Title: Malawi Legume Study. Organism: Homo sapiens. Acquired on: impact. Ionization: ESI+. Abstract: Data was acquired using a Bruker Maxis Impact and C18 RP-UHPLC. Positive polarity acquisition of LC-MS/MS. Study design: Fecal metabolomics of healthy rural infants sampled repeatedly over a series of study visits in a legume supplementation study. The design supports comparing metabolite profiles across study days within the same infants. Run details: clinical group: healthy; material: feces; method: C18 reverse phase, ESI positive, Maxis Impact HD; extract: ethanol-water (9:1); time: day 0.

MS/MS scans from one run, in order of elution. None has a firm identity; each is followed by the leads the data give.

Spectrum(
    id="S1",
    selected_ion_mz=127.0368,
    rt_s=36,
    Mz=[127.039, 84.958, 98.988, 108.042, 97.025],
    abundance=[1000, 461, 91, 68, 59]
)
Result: Likely inorganic or metal-containing ion. A better scan would help confirm this. Confidence 0.54.

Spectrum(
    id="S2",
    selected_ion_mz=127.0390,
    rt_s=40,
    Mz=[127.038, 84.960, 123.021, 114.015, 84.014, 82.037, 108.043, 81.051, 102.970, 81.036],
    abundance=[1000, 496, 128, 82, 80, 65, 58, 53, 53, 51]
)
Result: Ion formula probably C6H7O3+.

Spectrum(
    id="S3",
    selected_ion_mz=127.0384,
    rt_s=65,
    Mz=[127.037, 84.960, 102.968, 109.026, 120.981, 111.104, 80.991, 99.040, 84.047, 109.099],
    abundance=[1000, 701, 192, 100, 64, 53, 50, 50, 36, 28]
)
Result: Likely inorganic or metal-containing ion. Confidence 0.80.

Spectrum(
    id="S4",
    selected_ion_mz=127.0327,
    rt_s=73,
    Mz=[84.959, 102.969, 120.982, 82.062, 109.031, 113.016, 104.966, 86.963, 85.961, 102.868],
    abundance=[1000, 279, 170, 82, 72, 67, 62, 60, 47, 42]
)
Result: Likely inorganic or metal-containing ion. Confidence 0.80.

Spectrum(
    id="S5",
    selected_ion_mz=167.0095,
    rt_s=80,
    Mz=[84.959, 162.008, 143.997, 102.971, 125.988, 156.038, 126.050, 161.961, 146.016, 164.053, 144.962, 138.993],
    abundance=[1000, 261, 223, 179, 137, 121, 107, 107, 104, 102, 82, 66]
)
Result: Likely inorganic or metal-containing ion. Confidence 0.80.

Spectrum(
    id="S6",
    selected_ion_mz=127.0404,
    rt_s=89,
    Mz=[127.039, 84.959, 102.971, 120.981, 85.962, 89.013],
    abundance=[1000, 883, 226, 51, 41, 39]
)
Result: Likely inorganic or metal-containing ion. Confidence 0.80.

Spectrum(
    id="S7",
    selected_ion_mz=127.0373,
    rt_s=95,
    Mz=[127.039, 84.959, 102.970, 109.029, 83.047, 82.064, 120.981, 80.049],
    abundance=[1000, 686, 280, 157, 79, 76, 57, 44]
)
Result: Likely inorganic or metal-containing ion. Confidence 0.80.

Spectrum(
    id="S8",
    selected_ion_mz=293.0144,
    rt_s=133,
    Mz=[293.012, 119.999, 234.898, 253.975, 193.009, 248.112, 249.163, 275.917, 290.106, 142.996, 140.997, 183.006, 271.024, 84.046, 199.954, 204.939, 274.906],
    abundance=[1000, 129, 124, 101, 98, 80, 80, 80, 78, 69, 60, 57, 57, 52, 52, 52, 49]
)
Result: Ion formula probably C9H10N4NaO2S2+. A better scan would help confirm this.

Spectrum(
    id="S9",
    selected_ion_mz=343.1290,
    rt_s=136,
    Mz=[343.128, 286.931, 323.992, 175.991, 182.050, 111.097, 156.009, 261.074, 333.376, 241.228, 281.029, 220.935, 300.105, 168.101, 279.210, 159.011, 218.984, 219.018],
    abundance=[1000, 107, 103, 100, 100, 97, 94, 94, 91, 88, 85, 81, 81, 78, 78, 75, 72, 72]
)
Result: Ion formula probably C18H19N2O5+. A better scan would help confirm this.

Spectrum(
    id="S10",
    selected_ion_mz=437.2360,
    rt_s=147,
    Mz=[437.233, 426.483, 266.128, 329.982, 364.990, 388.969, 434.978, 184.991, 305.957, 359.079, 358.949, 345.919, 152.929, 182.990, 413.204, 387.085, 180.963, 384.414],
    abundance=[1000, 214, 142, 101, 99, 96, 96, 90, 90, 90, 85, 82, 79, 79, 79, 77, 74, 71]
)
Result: The ion is C18H38NaO10+. This ion alone may not settle the call.

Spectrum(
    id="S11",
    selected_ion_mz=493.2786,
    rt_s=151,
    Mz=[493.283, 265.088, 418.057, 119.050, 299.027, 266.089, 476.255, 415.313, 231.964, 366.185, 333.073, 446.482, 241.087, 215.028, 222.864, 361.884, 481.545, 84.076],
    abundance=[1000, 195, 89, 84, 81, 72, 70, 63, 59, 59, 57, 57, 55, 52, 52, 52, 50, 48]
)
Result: Ion formula probably C28H37N4O4+. A better scan would help confirm this.

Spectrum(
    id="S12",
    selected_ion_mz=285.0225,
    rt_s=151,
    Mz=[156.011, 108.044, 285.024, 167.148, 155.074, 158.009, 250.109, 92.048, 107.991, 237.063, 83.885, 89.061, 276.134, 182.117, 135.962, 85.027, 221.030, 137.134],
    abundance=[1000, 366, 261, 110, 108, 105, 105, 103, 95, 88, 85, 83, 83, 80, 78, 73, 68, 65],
    assignment=["C6H6NO2S+ (C4H4ClN3 lost)", "C6H6NO+ (C4H4ClN3OS lost)", "", "", "", "", "", "C6H6N+ (C4H4ClN3O2S lost)", "", "", "", "", "", "", "C3H3ClNOS+ (C7H7N3O lost)", "", "", ""]
)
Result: [M+H]+ of C10H9ClN4O2S; best candidate, uncertain: Sulfachloropyridazine, Nc1ccc(S(=O)(=O)Nc2ccc(Cl)nn2)cc1. Confidence 0.58.
Candidates for C10H9ClN4O2S [M+H]+, with the chance of each: Sulfachloropyridazine, Nc1ccc(S(=O)(=O)Nc2ccc(Cl)nn2)cc1 58%; Sulfaclozine, Nc1ccc(S(=O)(=O)Nc2cncc(Cl)n2)cc1 25%; something else 17%

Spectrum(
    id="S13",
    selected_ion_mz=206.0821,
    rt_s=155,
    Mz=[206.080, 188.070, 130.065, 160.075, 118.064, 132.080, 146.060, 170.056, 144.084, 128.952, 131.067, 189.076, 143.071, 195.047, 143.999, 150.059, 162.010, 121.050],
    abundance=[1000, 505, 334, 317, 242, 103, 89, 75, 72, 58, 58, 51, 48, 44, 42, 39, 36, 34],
    assignment=["precursor", "C11H10NO2+ (H2O lost)", "C9H8N+ indolylmethyl (quinolinium)", "C10H10NO+ (CH2O2 lost)", "C8H8N+ from *c1c[nH]c2ccccc12", "C9H10N+ from *Cc1c[nH]c2ccccc12", "C9H8NO+ (C2H4O2 lost)", "", "", "", "", "", "", "", "", "", "", ""]
)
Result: [M+H]+ of C11H11NO3, probably Indolelactic acid, O=C(O)C(O)Cc1c[nH]c2ccccc12. Likely class: Indoles and derivatives. Confidence 0.88.
Candidates for C11H11NO3 [M+H]+, with the chance of each: Indolelactic acid, O=C(O)C(O)Cc1c[nH]c2ccccc12 88%; something else 12%

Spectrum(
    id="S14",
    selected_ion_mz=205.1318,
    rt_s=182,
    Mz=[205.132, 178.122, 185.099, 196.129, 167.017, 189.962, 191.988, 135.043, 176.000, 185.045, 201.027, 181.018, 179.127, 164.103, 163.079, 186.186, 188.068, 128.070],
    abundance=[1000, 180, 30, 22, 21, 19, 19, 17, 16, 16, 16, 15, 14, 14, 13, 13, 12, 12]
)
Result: The ion is C10H18N2NaO+. A better scan would help confirm this.

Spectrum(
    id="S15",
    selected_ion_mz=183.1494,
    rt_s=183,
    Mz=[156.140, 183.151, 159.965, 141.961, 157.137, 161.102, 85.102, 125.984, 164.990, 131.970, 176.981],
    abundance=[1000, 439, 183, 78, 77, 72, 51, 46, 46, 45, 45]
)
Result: The ion is C10H19N2O+. A better scan would help confirm this.

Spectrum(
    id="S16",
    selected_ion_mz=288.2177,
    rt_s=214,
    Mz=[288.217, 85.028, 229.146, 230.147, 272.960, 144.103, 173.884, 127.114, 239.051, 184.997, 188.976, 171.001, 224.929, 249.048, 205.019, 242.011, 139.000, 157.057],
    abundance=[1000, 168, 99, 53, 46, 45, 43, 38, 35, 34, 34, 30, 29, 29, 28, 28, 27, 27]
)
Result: The ion is C15H30NO4+.

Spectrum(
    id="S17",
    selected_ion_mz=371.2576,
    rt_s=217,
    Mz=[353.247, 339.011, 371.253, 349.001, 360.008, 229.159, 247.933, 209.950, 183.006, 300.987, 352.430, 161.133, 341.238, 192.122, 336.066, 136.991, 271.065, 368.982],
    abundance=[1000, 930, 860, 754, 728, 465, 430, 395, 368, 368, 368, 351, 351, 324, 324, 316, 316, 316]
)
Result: Losses from the precursor: H2O to 353.247.

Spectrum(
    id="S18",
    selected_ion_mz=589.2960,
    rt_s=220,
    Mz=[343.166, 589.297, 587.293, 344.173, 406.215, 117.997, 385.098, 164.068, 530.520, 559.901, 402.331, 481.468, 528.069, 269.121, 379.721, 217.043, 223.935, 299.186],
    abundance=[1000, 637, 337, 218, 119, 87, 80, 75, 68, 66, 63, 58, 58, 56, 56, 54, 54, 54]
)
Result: Ion formula probably C33H39N4O6+. What was isolated is the M+2 isotope of that ion. Confidence 0.54.

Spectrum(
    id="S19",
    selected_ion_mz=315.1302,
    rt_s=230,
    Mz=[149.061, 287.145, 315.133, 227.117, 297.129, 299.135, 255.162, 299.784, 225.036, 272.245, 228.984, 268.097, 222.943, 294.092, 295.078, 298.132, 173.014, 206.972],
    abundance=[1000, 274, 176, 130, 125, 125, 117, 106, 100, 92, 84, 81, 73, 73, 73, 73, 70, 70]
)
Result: Ion formula probably C15H20N2NaO4+. A better scan would help confirm this. Some main peaks are unassigned, so the spectrum may be mixed.

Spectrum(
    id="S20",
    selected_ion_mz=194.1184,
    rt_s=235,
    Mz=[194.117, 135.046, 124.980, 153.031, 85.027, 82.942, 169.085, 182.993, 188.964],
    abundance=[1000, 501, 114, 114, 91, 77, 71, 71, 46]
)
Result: Ion formula probably C11H16NO2+. A better scan would help confirm this.

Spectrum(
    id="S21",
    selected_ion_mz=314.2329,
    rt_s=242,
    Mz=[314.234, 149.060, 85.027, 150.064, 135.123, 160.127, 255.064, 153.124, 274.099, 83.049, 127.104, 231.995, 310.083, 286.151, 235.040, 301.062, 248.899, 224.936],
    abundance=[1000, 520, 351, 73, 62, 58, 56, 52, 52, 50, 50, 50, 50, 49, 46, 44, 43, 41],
    assignment=["precursor", "C9H9O2+ (C8H23NO2 lost)", "C4H5O2+", "", "", "", "", "", "", "C5H7O+", "", "", "", "", "", "", "", ""]
)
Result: Ion formula probably C17H32NO4+. Confidence 0.75.

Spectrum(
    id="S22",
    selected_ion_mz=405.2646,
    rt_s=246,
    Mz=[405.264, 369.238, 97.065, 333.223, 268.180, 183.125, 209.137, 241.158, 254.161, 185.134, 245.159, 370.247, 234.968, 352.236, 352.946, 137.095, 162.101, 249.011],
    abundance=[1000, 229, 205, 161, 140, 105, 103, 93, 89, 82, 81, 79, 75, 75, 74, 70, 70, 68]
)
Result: The ion is C24H37O5+.

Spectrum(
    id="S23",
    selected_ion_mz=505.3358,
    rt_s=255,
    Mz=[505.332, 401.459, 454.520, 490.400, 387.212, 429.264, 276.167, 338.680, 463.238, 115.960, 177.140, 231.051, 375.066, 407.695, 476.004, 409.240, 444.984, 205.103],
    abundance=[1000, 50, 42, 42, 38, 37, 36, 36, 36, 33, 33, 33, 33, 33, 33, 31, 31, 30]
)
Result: Ion formula probably C24H50NaO9+. This ion alone may not settle the call.

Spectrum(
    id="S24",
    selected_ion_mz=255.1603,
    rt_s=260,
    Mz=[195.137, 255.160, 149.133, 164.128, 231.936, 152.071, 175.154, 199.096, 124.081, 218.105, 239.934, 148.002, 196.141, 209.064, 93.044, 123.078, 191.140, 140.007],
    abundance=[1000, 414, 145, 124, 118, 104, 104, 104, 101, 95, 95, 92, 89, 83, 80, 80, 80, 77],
    assignment=["C12H19O2+ (C2H4O2 lost)", "precursor", "C11H17+ (C3H6O4 lost)", "", "", "", "", "C10H15O4+ (C4H8 lost)", "", "", "", "", "", "", "", "", "", ""]
)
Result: Ion formula probably C14H23O4+. Confidence 0.52.

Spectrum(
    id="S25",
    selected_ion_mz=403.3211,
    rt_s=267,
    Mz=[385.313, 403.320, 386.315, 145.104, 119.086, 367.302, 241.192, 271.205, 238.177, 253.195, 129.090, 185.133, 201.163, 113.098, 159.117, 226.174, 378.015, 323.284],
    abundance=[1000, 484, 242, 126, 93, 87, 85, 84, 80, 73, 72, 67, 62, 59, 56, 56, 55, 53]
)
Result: Ion formula probably C26H43O3+. A better scan would help confirm this.
